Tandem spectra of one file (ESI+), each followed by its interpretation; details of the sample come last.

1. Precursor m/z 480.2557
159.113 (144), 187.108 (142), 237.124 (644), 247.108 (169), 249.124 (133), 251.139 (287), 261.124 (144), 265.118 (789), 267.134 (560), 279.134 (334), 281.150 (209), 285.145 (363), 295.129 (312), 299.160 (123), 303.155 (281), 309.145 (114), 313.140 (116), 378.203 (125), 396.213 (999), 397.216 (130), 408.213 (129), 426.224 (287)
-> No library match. No formula scored well. Precursor loses 3 H2O to 426.224. Small ions: 159.113 C7H15N2O2+. Eluted at 1.8 min.

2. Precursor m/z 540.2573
110.071 (65, C5H8N3+), 129.102 (121), 136.076 (51), 147.113 (47, C6H15N2O2+), 156.077 (49, C6H10N3O2+), 215.139 (77, C10H19N2O3+), 216.123 (111, C10H18NO4+), 247.145 (112, C14H19N2O2+), 275.139 (52, C15H19N2O3+), 277.155 (64, C15H21N2O3+), 279.134 (98, C14H19N2O4+), 280.118 (50, C14H18NO5+), 295.166 (52, C15H23N2O4+), 311.139 (83), 341.150 (49), 359.161 (54, C19H23N2O5+ (C6H15NO5 lost)), 456.213 (999, C24H30N3O6+ (CH8O4 lost)), 457.217 (183), 486.224 (218, C25H32N3O7+ (3 H2O lost)), 498.745 (45), 504.235 (376, C25H34N3O8+ (2 H2O lost)), 505.238 (61)
-> Best ion formula, uncertain: C25H38N3O10+. Confidence 0.53. Eluted at 1.9 min.

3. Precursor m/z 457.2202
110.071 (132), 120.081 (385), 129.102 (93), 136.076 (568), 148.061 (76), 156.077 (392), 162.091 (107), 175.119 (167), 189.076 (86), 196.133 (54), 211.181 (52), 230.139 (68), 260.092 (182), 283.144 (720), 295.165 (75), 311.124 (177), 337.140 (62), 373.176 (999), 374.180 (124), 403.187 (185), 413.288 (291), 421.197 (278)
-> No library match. Ranked ion formulas (unconfirmed): C22H29N6O5+ (score 0.21, explains 86%). Small ions: 156.077 C6H10N3O2+, 148.061 C5H10NO4+, 110.071 C5H8N3+. Eluted at 1.9 min.

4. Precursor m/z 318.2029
114.091 (32), 132.102 (41, C6H14NO2+ (C8H14N2O3 lost)), 159.113 (999, C7H15N2O2+ (C7H13NO3 lost)), 160.116 (40), 173.128 (447, C8H17N2O2+ (C6H11NO3 lost)), 174.132 (21), 187.108 (234, C8H15N2O3+ (C6H13NO2 lost)), 201.123 (88, C9H17N2O3+ (C5H11NO2 lost)), 231.170 (28)
-> C14H28N3O5+; most likely C14H27N3O5 as [M+H]+. No structure assigned. Likely class: Carboxylic acids and derivatives. Confidence 1.00. Eluted at 1.9 min.
Possible structures for C14H27N3O5 [M+H]+ (probability): Ser-Val-Leu, CC(C)CC(NC(=O)C(NC(=O)C(N)CO)C(C)C)C(=O)O 0.25 | Ser-Val-Ile, CCC(C)C(NC(=O)C(NC(=O)C(N)CO)C(C)C)C(=O)O 0.12 | other 0.63

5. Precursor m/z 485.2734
110.071 (25), 116.071 (31), 129.102 (30), 169.134 (22), 175.119 (212, C6H15N4O2+), 197.129 (24), 212.092 (85, C10H14NO4+), 311.161 (41, C15H23N2O5+ (C6H14N4O2 lost)), 353.230 (42, C16H29N6O3+ (C5H8O4 lost)), 354.214 (29), 371.241 (999, C16H31N6O4+ (C5H6O3 lost)), 372.244 (95), 485.272 (463, C21H37N6O7+ precursor)
-> Best ion formula, uncertain: C21H37N6O7+. Confidence 0.59. Eluted at 1.9 min.

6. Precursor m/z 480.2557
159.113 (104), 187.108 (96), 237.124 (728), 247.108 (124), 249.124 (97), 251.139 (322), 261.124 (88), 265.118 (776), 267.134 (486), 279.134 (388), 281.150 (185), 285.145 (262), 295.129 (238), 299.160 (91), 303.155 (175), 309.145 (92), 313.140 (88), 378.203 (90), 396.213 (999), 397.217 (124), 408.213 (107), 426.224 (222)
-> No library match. No formula scored well. Precursor loses 3 H2O to 426.224. Small ions: 159.113 C7H15N2O2+. Eluted at 1.9 min.

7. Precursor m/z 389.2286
102.055 (86, C4H8NO2+), 129.102 (139), 130.050 (76, C5H8NO3+), 132.102 (88, C6H14NO2+), 164.107 (145, C10H14NO+), 194.118 (74, C11H16NO2+ (C7H17NO5 lost)), 196.133 (279, C11H18NO2+ (C7H15NO5 lost)), 210.113 (172, C11H16NO3+ (C7H17NO4 lost)), 212.128 (135, C11H18NO3+ (C7H15NO4 lost)), 230.139 (359, C11H20NO4+ (C7H13NO3 lost)), 232.141 (75), 241.130 (198), 243.134 (102, C11H19N2O4+ (C7H14O3 lost)), 245.186 (210, C12H25N2O3+ (C6H8O4 lost)), 258.156 (102), 276.167 (999), 305.186 (119, C17H25N2O3+ (CH8O4 lost)), 323.197 (968, C17H27N2O4+ (CH6O3 lost)), 324.200 (116), 353.207 (435, C18H29N2O5+ (2 H2O lost)), 371.218 (282, C18H31N2O6+ (H2O lost)), 389.229 (93, C18H33N2O7+ precursor)
-> C18H33N2O7+; most likely C18H32N2O7 as [M+H]+. No structure assigned. Confidence 0.91. Eluted at 1.9 min.

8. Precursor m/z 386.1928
110.071 (279, C5H8N3+), 116.071 (283, C5H10NO2+), 120.081 (149), 129.102 (403), 166.087 (272, C9H12NO2+), 171.113 (246, C8H15N2O2+), 175.119 (152), 179.118 (171, C10H15N2O+), 180.102 (193, C10H14NO2+), 181.134 (375, C10H17N2O+), 197.129 (177, C10H17N2O2+ (C7H11NO5 lost)), 207.113 (224, C11H15N2O2+ (C6H13NO5 lost)), 210.076 (736, C10H12NO4+ (C7H16N2O3 lost)), 211.080 (252), 212.092 (256, C10H14NO4+ (C7H14N2O3 lost)), 225.124 (168, C11H17N2O3+ (C6H11NO4 lost)), 227.139 (999, C11H19N2O3+ (C6H9NO4 lost)), 243.134 (141, C11H19N2O4+ (C6H9NO3 lost)), 272.161 (164, C12H22N3O4+ (C5H6O3 lost)), 325.176 (151, C16H25N2O5+ (CH3NO2 lost)), 341.135 (180, C15H21N2O7+ (C2H7N lost)), 342.202 (229, C16H28N3O5+ (CO2 lost))
-> C17H28N3O7+; most likely C17H27N3O7 as [M+H]+. No structure assigned. Confidence 0.87. Eluted at 1.9 min.

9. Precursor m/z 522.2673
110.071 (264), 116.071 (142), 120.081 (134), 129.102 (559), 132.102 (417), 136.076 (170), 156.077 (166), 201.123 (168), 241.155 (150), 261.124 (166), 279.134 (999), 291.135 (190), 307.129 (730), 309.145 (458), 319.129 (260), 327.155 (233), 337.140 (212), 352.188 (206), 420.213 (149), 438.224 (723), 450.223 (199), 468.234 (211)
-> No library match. No formula scored well. Small ions: 156.077 C6H10N3O2+, 132.102 C6H14NO2+, 116.071 C5H10NO2+, 110.071 C5H8N3+. Eluted at 1.9 min.

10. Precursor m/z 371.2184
110.071 (165), 116.071 (244, C5H10NO2+), 120.081 (105), 129.102 (283), 136.076 (269), 147.077 (80, C5H11N2O3+), 148.061 (93, C5H10NO4+), 164.107 (328, C10H14NO+), 194.118 (81, C11H16NO2+ (C7H15NO4 lost)), 196.133 (231, C11H18NO2+ (C7H13NO4 lost)), 197.129 (118, C10H17N2O2+ (C8H14O4 lost)), 210.113 (240, C11H16NO3+ (C7H15NO3 lost)), 212.128 (129, C11H18NO3+ (C7H13NO3 lost)), 215.139 (127, C10H19N2O3+ (C8H12O3 lost)), 232.097 (125), 277.192 (85, C16H25N2O2+ (C2H6O4 lost)), 302.034 (110), 305.186 (81, C17H25N2O3+ (CH6O3 lost)), 323.197 (999, C17H27N2O4+ (CH4O2 lost)), 324.201 (95), 353.207 (283, C18H29N2O5+ (H2O lost)), 371.218 (99, C18H31N2O6+ precursor)
-> Best ion formula, uncertain: C18H31N2O6+. Confidence 0.56. Eluted at 2.0 min.

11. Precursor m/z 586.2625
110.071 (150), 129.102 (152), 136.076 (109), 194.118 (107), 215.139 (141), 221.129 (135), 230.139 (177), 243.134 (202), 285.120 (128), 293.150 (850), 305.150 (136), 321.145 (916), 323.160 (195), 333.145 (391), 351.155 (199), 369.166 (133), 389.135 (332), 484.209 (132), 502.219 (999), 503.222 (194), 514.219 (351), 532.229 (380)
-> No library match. Ranked ion formulas (unconfirmed): C27H36N7O8+ (score 0.09, explains 96%). Small ions: 110.071 C5H8N3+. Eluted at 2.0 min.

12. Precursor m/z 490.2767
136.076 (55), 209.129 (52, C11H17N2O2+), 216.123 (270, C10H18NO4+), 229.155 (177, C11H21N2O3+), 234.134 (58, C10H20NO5+), 244.097 (54, C14H14NO3+), 247.144 (118, C14H19N2O2+), 263.176 (80, C15H23N2O2+), 275.139 (57), 277.155 (63), 291.170 (118), 295.165 (113, C15H23N2O4+ (C7H17NO5 lost)), 328.223 (81, C16H30N3O4+ (C6H10O5 lost)), 355.186 (56, C17H27N2O6+ (C5H13NO3 lost)), 406.234 (999, C21H32N3O5+ (CH8O4 lost)), 407.161 (375), 407.237 (136), 436.245 (286, C22H34N3O6+ (3 H2O lost)), 437.171 (58), 454.255 (698, C22H36N3O7+ (2 H2O lost)), 455.258 (113), 472.266 (73, C22H38N3O8+ (H2O lost))
-> Best ion formula, uncertain: C22H40N3O9+. Confidence 0.75. Eluted at 2.0 min.

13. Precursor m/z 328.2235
116.071 (43, C5H10NO2+), 120.081 (94), 136.076 (30), 169.134 (144, C9H17N2O+ (C7H13NO3 lost)), 183.149 (497, C10H19N2O+ (C6H11NO3 lost)), 184.153 (48), 185.165 (37), 197.129 (132, C10H17N2O2+ (C6H13NO2 lost)), 211.144 (182, C11H19N2O2+ (C5H11NO2 lost)), 212.148 (21), 229.155 (999, C11H21N2O3+ (C5H9NO lost)), 230.159 (67), 231.171 (50, C11H23N2O3+ (C5H7NO lost)), 236.092 (30), 282.097 (101), 328.223 (123, C16H30N3O4+ precursor)
-> C16H30N3O4+; most likely C16H29N3O4 as [M+H]+. No structure assigned. Likely class: Carboxylic acids and derivatives. Confidence 0.98. Eluted at 2.0 min.
Possible structures for C16H29N3O4 [M+H]+ (probability): Diprotin B, CC(C)CC(NC(=O)C1CCCN1C(=O)C(N)C(C)C)C(=O)O 0.19 | CCC(C)C(NC(=O)C1CCCN1C(=O)C(N)C(C)C)C(=O)O 0.09 | other 0.72

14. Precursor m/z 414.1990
110.071 (202, C5H8N3+), 112.087 (164, C5H10N3+), 114.092 (112, C6H12NO+), 116.071 (208, C5H10NO2+), 120.081 (164), 129.102 (325), 136.076 (108), 166.086 (106, C9H12NO2+), 167.118 (174, C9H15N2O+), 211.108 (112, C10H15N2O3+), 213.124 (999, C10H17N2O3+), 227.150 (128), 253.130 (155), 255.146 (126), 265.155 (120, C14H21N2O3+ (C6H8NNaO2 lost)), 271.140 (563), 311.161 (225, C15H23N2O5+ (C5H6NNa lost)), 352.198 (186), 353.182 (170), 370.209 (968), 371.212 (108), 414.198 (374, C20H29N3NaO5+ precursor)
-> C20H29N3NaO5+; most likely C20H29N3O5 as [M+Na]+. No structure assigned. This ion alone may not settle the call. Confidence 0.75. Eluted at 2.0 min.

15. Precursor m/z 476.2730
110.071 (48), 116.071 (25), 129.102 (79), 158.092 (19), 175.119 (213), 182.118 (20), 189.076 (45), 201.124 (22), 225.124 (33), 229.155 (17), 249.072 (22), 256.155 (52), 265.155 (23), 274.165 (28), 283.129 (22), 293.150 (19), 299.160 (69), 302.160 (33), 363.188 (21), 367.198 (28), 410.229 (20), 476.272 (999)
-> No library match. No formula scored well. Small ions: 116.071 C5H10NO2+, 110.071 C5H8N3+. Eluted at 2.0 min.

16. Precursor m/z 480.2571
110.071 (386, C5H8N3+), 116.071 (183, C5H10NO2+), 120.081 (260), 129.102 (475), 132.102 (164, C6H14NO2+), 136.076 (312), 148.061 (215, C5H10NO4+), 156.077 (168, C6H10N3O2+), 193.097 (263, C10H13N2O2+), 221.093 (298, C11H13N2O3+), 237.124 (455, C12H17N2O3+), 251.139 (264, C13H19N2O3+), 261.145 (324, C11H21N2O5+), 265.119 (537), 267.134 (475), 279.134 (352), 285.145 (339, C13H21N2O5+ (C7H17NO5 lost)), 295.129 (195), 303.155 (231, C13H23N2O6+ (C7H15NO4 lost)), 396.213 (999, C19H30N3O6+ (CH8O4 lost)), 397.216 (165), 426.224 (314, C20H32N3O7+ (3 H2O lost))
-> C20H38N3O10+; most likely C20H37N3O10 as [M+H]+. No structure assigned. This scan alone may not settle the call. Confidence 0.74. Eluted at 2.0 min.

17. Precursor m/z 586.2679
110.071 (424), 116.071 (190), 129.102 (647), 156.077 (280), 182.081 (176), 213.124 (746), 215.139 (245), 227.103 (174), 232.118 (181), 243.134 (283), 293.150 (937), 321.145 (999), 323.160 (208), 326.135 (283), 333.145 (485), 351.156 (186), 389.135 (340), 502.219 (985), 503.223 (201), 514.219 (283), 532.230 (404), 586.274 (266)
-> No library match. No formula scored well. Small ions: 156.077 C6H10N3O2+, 116.071 C5H10NO2+, 110.071 C5H8N3+. Eluted at 2.0 min.

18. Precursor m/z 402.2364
110.071 (44, C5H8N3+), 112.087 (30), 129.102 (43), 132.102 (22), 158.093 (33), 175.119 (246, C6H15N4O2+), 200.128 (33), 236.103 (27), 246.156 (22), 253.166 (27), 254.114 (25), 263.139 (35), 271.140 (64, C11H19N4O4+ (C6H13NO2 lost)), 271.177 (76, C12H23N4O3+ (C5H9NO3 lost)), 288.203 (999, C12H26N5O3+ (C5H6O3 lost)), 289.151 (526, C11H21N4O5+ (C6H11NO lost)), 289.207 (100), 290.154 (41), 295.129 (45, C14H19N2O5+ (C3H13N3O lost)), 402.235 (610, C17H32N5O6+ precursor)
-> Best ion formula, uncertain: C17H32N5O6+. Confidence 0.76. Eluted at 2.1 min.

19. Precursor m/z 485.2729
110.071 (29), 129.102 (42), 175.119 (204, C6H15N4O2+), 197.129 (27), 212.092 (75, C10H14NO4+), 311.160 (23), 353.230 (36), 354.214 (34), 371.240 (999, C16H31N6O4+ (C5H6O3 lost)), 372.244 (101), 485.272 (419, C21H37N6O7+ precursor)
-> Best ion formula, uncertain: C21H37N6O7+. Confidence 0.59. Eluted at 2.1 min.

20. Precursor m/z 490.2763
104.053 (68), 183.149 (77, C10H19N2O+), 211.144 (121, C11H19N2O2+), 216.123 (160, C10H18NO4+), 229.101 (62, C18H13+), 229.155 (96, C11H21N2O3+), 245.113 (96, C10H17N2O5+), 245.186 (137, C12H25N2O3+), 247.144 (93, C14H19N2O2+), 295.166 (61, C15H23N2O4+ (C7H17NO5 lost)), 309.181 (61, C16H25N2O4+ (C6H15NO5 lost)), 328.223 (64, C16H30N3O4+ (C6H10O5 lost)), 342.185 (128), 358.198 (125, C16H28N3O6+ (C6H12O3 lost)), 359.201 (59), 406.234 (999, C21H32N3O5+ (CH8O4 lost)), 407.160 (165), 407.237 (151), 436.244 (297, C22H34N3O6+ (3 H2O lost)), 454.255 (605, C22H36N3O7+ (2 H2O lost)), 455.258 (109), 472.266 (58, C22H38N3O8+ (H2O lost))
-> Best ion formula, uncertain: C22H40N3O9+. Confidence 0.75. Eluted at 2.1 min.

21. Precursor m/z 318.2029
114.091 (33), 126.091 (23), 129.102 (24), 132.102 (82, C6H14NO2+ (C8H14N2O3 lost)), 158.118 (22), 159.113 (999, C7H15N2O2+ (C7H13NO3 lost)), 160.116 (41), 173.129 (386, C8H17N2O2+ (C6H11NO3 lost)), 187.108 (310, C8H15N2O3+ (C6H13NO2 lost)), 201.123 (92, C9H17N2O3+ (C5H11NO2 lost)), 219.134 (154, C9H19N2O4+ (C5H9NO lost)), 231.171 (23)
-> C14H28N3O5+; most likely C14H27N3O5 as [M+H]+. No structure assigned. Likely class: Carboxylic acids and derivatives. Confidence 0.99. Eluted at 2.1 min.
Possible structures for C14H27N3O5 [M+H]+ (probability): Ser-Val-Leu, CC(C)CC(NC(=O)C(NC(=O)C(N)CO)C(C)C)C(=O)O 0.25 | Ser-Val-Ile, CCC(C)C(NC(=O)C(NC(=O)C(N)CO)C(C)C)C(=O)O 0.12 | other 0.63

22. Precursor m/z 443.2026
110.071 (35), 116.071 (33), 121.065 (55, C8H9O+), 129.102 (48), 136.076 (331), 150.091 (31), 160.076 (59, C10H10NO+), 178.086 (999, C10H12NO2+), 179.090 (62), 183.149 (60, C10H19N2O+), 211.144 (60, C11H19N2O2+), 236.128 (38), 264.123 (90, C14H18NO4+ (C6H13NO5 lost)), 277.155 (93, C15H21N2O3+ (C5H10O6 lost)), 281.150 (265, C14H21N2O4+ (C6H10O5 lost)), 305.150 (45, C16H21N2O4+ (C4H10O5 lost)), 311.160 (42, C15H23N2O5+ (C5H8O4 lost)), 323.160 (661, C16H23N2O5+ (C4H8O4 lost)), 324.164 (81), 327.155 (38), 359.110 (87, C14H19N2O9+ (C6H12 lost)), 359.160 (224, C19H23N2O5+ (CH8O4 lost))
-> C20H31N2O9+; most likely C20H30N2O9 as [M+H]+. No structure assigned. Confidence 0.88. Eluted at 2.1 min.

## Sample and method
Instrument: Q Exactive
Run details: method: C18 reverse phase, positive mode, Q Exactive; extract: methanol-water (1:1); run type: medium control
Dataset: Populus trees 153 microbial isolates
